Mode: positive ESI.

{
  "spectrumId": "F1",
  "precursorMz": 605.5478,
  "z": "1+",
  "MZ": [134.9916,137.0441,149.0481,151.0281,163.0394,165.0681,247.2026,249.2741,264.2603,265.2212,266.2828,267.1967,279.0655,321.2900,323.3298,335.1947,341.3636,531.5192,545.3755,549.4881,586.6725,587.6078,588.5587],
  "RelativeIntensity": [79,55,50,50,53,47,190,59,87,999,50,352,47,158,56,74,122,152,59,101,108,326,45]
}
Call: Ion formula probably C39H73O4+. Retention time: 60.1 min.

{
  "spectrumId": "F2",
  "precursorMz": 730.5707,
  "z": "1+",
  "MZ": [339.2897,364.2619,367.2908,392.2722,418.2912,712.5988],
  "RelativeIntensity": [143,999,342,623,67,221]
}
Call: Ion formula probably C41H81NO7P+. Retention time: 60.2 min.
Peak formulas, by exact mass: 339.2897: C21H39O3+

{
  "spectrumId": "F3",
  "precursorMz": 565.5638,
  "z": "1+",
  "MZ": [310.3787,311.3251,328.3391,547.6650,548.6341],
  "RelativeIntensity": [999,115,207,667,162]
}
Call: Ion formula C36H73N2O2+; adduct and structure open. A better scan would help confirm this. Much of the strong signal is not assigned to this ion. Retention time: 60.3 min.

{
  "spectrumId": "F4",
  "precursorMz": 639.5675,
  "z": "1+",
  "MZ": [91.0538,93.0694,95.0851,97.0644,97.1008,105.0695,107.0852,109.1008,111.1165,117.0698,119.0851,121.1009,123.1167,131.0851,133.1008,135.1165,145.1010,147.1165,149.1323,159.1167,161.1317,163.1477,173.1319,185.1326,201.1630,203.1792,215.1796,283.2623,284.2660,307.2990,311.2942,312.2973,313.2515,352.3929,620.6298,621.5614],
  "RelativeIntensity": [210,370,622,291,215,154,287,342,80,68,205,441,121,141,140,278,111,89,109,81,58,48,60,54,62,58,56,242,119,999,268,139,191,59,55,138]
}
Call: Ion formula probably C43H75O3+. Retention time: 60.3 min.
Peak formulas, by exact mass: 621.5614: C43H73O2+ loss of H2O; 313.2515: C22H33O+; 311.2942: C20H39O2+; 307.2990: C21H39O+; 283.2623: C18H35O2+; 215.1796: C16H23+; 203.1792: C15H23+; 201.1630: C15H21+; 185.1326: C14H17+; 173.1319: C13H17+; 163.1477: C12H19+; 161.1317: C12H17+; 159.1167: C12H15+; 149.1323: C11H17+; 147.1165: C11H15+; 145.1010: C11H13+; 135.1165: C10H15+; 133.1008: C10H13+; 131.0851: C10H11+; 123.1167: C9H15+; 121.1009: C9H13+; 119.0851: C9H11+; 117.0698: C9H9+; 111.1165: C8H15+; 109.1008: C8H13+; 107.0852: C8H11+; 105.0695: C8H9+; 97.1008: C7H13+; 97.0644: C6H9O+; 95.0851: C7H11+; 93.0694: C7H9+; 91.0538: C7H7+

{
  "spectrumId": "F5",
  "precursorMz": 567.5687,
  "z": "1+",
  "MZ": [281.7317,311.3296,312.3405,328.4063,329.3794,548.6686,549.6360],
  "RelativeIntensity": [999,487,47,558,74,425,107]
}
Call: Ion formula probably C36H73N2O2+. The selected precursor is its M+2 isotope peak. Retention time: 60.4 min.

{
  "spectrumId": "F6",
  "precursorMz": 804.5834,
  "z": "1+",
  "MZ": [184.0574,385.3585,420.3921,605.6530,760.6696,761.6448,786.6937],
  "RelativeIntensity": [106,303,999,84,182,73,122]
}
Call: Ion formula C47H83NO7P+; adduct and structure open. A better scan would help confirm this. Retention time: 60.5 min.

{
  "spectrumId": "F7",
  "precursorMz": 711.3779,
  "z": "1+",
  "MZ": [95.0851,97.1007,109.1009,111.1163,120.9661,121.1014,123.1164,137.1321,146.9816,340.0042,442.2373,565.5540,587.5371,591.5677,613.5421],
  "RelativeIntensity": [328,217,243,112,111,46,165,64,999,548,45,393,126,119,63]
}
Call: Small ions: 137.1321 C10H17+, 123.1164 C9H15+, 111.1163 C8H15+, 109.1009 C8H13+, 97.1007 C7H13+, 95.0851 C7H11+. Retention time: 61.1 min.

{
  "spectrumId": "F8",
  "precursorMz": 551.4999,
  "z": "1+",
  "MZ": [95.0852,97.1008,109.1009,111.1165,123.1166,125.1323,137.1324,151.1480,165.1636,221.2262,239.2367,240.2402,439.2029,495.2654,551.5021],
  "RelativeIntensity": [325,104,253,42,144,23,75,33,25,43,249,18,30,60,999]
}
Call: Ion formula C35H67O4+; adduct and structure open. Class: Glycerolipids. Retention time: 61.1 min.
Peak formulas, by exact mass: 551.5021: precursor; 239.2367: C16H31O+; 221.2262: C16H29+; 165.1636: C12H21+; 151.1480: C11H19+; 137.1324: C10H17+; 125.1323: C9H17+; 123.1166: C9H15+; 111.1165: C8H15+; 109.1009: C8H13+; 97.1008: C7H13+; 95.0852: C7H11+

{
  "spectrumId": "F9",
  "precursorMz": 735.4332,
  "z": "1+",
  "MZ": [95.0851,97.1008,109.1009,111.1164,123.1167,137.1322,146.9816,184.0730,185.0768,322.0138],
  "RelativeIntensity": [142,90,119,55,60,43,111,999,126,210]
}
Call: Small ions: 123.1167 C9H15+, 111.1164 C8H15+, 109.1009 C8H13+, 97.1008 C7H13+, 95.0851 C7H11+. Retention time: 61.3 min.

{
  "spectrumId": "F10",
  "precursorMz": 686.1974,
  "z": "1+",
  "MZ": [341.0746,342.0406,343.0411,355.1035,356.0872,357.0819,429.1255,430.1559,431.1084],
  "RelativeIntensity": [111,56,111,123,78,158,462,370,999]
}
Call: Reads as siloxane background ion. A better scan would help confirm this. Retention time: 61.3 min.

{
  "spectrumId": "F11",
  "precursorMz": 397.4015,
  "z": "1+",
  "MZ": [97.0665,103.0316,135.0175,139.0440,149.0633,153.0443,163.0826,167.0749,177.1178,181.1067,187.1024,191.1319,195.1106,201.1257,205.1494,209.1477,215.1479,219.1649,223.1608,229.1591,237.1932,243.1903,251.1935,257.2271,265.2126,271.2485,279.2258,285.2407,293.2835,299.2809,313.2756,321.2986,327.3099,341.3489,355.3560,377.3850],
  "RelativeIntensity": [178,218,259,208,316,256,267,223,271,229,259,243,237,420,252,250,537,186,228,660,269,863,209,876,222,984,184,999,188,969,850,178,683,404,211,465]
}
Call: Ion formula probably C26H53O2+. Much of the strong signal is not assigned to this ion. Retention time: 61.3 min.

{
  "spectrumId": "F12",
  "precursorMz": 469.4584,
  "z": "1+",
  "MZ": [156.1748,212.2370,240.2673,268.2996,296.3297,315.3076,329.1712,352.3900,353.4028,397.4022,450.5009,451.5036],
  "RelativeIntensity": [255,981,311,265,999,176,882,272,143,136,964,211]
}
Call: Ion formula probably C30H61O3+. A better scan would help confirm this. Retention time: 61.4 min.

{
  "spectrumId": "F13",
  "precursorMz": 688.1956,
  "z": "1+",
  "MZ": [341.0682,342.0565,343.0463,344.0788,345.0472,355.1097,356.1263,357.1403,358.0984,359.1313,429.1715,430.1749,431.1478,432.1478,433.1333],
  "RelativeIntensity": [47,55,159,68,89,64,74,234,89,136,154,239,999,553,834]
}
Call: Candidate ion formulas, none certain: C34H35NNaO13+ (96% of fragment height). Retention time: 61.4 min.

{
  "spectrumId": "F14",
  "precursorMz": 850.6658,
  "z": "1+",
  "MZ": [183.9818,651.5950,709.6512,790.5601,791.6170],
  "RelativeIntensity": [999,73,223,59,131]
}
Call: Ion formula probably C50H93NO7P+. A better scan would help confirm this. Retention time: 61.4 min.

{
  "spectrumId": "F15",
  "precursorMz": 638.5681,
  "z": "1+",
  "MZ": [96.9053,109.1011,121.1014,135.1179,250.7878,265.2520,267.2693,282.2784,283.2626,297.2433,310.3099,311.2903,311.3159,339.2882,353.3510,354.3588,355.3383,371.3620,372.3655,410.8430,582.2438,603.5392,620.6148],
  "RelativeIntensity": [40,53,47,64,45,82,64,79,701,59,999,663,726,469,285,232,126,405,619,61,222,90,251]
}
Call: Ion formula C39H76NO5+; adduct and structure open. Retention time: 61.6 min.

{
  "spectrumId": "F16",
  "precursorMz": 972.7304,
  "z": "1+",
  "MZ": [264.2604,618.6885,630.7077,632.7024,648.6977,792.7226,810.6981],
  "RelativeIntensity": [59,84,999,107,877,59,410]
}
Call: Ion formula C54H102NO13+; adduct and structure open. A better scan would help confirm this. Retention time: 61.7 min.

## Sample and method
Organism or sample type: Homo sapiens
Acquired on: LTQ Orbitrap Velos
Treatment: mock infection
Time: 12 hours
Method: lipidomics, positive mode
Material: Calu-3 2B4 cells
Title: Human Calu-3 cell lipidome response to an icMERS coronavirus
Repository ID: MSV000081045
